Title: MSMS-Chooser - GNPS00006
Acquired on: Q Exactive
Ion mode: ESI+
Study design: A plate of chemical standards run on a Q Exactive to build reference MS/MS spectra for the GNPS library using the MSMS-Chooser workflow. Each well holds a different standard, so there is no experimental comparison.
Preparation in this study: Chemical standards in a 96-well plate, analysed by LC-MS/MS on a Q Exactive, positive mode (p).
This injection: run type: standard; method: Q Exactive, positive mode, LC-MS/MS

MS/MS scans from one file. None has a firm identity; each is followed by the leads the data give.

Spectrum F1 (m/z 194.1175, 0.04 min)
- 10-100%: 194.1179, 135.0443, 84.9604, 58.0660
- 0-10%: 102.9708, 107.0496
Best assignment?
[M]+ of C11H16NO2; best candidate, uncertain: (4-carboxyphenyl)methyl-trimethylazanium, C[N+](C)(C)Cc1ccc(C(=O)O)cc1.
Peaks: 194.1179: precursor; 135.0443: C8H7O2+ (loss of C3H9N); 107.0496: C7H7O+ (loss of C4H9NO); 58.0660: C3H8N+
Ranked candidates for C11H16NO2 [M]+: 53% (4-carboxyphenyl)methyl-trimethylazanium, C[N+](C)(C)Cc1ccc(C(=O)O)cc1; 5% (3-carboxyphenyl)methyl-trimethylazanium, C[N+](C)(C)Cc1cccc(C(=O)O)c1; 42% not listed

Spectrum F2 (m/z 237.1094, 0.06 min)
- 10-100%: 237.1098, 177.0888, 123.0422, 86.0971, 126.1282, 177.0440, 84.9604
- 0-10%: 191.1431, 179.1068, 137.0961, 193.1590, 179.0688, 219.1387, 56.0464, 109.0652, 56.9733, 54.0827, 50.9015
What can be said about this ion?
Precursor loses C2H4O2 to 177.0888. Low-mass fragments fit 137.0961 C9H13O+, 109.0652 C7H9O+.

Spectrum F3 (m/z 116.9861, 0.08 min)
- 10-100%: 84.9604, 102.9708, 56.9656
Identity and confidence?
Reads as inorganic or metal-containing ion.

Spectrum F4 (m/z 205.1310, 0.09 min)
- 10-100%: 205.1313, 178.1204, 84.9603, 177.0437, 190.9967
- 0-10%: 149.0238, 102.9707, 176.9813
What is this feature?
Ion formula probably C10H18N2NaO+.
Peaks: 205.1313: precursor; 178.1204: C9H17NNaO+ (loss of HCN)

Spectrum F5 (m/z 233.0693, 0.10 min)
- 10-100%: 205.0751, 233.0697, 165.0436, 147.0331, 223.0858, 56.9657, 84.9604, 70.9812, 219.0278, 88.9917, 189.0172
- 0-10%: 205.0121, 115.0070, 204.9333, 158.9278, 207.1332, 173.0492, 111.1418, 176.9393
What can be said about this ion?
Probably not a sample metabolite as such: calcium adduct ion, CaC8H17O5+.

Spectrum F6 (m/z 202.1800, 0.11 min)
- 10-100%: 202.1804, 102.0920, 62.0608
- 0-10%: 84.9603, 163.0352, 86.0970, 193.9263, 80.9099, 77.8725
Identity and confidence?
[M+H]+ of C11H23NO2, probably 4-Hydroxy-1-(2-hydroxyethyl)-2,2,6,6-tetramethylpiperidine, CC1(C)CC(O)CC(C)(C)N1CCO.
Peaks: 202.1804: precursor; 102.0920: C5H12NO+; 86.0970: C5H12N+; 62.0608: C2H8NO+
Ranked candidates for C11H23NO2 [M+H]+: 75% 4-Hydroxy-1-(2-hydroxyethyl)-2,2,6,6-tetramethylpiperidine, CC1(C)CC(O)CC(C)(C)N1CCO; 4% 1-(2-hydroxyethyl)-2,2,5,6-tetramethylpiperidin-4-ol, CC1C(O)CC(C)(C)N(CCO)C1C; 4% 1-(2-hydroxyethyl)-2,2,5,5-tetramethylpiperidin-4-ol, CC1(C)CN(CCO)C(C)(C)CC1O; 17% not listed

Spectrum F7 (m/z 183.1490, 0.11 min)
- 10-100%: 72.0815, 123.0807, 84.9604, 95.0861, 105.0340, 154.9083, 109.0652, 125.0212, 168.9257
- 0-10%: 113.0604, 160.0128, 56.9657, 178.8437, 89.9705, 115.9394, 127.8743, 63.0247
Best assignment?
Likely formula C10H18N2O ([M+H]+, ion C10H19N2O+).
Peaks: 123.0807: C8H11O+ (loss of C2H8N2); 109.0652: C7H9O+ (loss of C3H10N2); 95.0861: C7H11+ (loss of C3H8N2O); 72.0815: C4H10N+

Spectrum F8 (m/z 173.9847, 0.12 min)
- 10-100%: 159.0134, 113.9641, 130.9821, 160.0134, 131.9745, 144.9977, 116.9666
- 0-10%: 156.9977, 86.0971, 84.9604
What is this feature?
Reads as inorganic or metal-containing ion.

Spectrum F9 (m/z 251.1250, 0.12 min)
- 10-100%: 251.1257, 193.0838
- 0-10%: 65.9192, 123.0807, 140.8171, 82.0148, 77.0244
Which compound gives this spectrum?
Ion formula probably C12H20NaO4+.
Peaks: 251.1257: precursor; 193.0838: C9H14NaO3+ (loss of C3H6O); 123.0807: C8H11O+; 77.0244: C2H5O3+

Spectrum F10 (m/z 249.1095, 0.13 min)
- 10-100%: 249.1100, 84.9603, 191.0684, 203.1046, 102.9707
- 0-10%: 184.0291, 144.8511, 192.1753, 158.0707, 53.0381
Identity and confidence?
Ion formula probably C12H18NaO4+.

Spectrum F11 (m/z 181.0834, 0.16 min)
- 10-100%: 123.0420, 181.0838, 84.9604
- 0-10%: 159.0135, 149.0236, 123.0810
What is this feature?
Ion formula probably C8H14NaO3+.
Peaks: 181.0838: precursor; 123.0810: C8H11O+ (loss of H3NaO2); 123.0420: C5H8NaO2+ (loss of C3H6O)
Ranked candidates for C8H14O3 [M+Na]+: 27% 1-hydroxypropyl 2-methylbut-2-enoate, CC=C(C)C(=O)OC(O)CC; 9% 4-hydroxy-4-methylheptane-2,6-dione, CC(=O)CC(C)(O)CC(C)=O; 7% 1-hydroxypropyl 3-methylbut-2-enoate, CCC(O)OC(=O)C=C(C)C; 6% 6-hydroxy-6-methylheptane-2,4-dione, CC(=O)CC(=O)CC(C)(C)O; 51% not listed

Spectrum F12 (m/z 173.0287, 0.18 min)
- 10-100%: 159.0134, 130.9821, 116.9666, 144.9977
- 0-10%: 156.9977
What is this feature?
Probably not a sample metabolite as such: magnesium adduct ion, MgC4H6N4ONa+.

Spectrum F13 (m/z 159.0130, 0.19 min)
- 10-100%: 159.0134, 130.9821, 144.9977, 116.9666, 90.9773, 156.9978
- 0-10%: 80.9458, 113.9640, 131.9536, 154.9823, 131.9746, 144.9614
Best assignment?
Reads as inorganic or metal-containing ion.

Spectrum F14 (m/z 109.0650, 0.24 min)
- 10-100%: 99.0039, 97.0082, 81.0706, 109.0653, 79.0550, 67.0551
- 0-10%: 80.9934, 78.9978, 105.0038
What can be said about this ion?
The ion is C7H9O+. Some main peaks are unassigned, so the spectrum may be mixed.

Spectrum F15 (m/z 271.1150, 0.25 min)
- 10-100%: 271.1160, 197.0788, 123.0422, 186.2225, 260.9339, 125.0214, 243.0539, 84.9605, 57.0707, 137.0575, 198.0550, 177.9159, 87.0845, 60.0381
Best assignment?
Ion formula probably C11H20NaO6+. The call may need more than this one scan.
Peaks: 271.1160: precursor; 197.0788: C8H14NaO4+ (loss of C3H6O2); 137.0575: C6H10NaO2+; 125.0214: C4H6NaO3+; 123.0422: C5H8NaO2+; 57.0707: C4H9+

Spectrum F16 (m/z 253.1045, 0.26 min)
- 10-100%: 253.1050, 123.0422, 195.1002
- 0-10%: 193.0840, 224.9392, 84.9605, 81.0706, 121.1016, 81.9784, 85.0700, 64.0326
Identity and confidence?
Ion formula probably C11H18NaO5+.
Peaks: 253.1050: precursor; 195.1002: C9H16NaO3+ (loss of C2H2O2); 193.0840: C9H14NaO3+ (loss of C2H4O2); 123.0422: C5H8NaO2+; 121.1016: C9H13+; 81.0706: C6H9+

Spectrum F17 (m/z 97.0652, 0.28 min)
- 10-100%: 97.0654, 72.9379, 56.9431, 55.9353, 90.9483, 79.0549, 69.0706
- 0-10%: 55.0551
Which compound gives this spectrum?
Precursor loses H2O to 79.0549, CO to 69.0706.
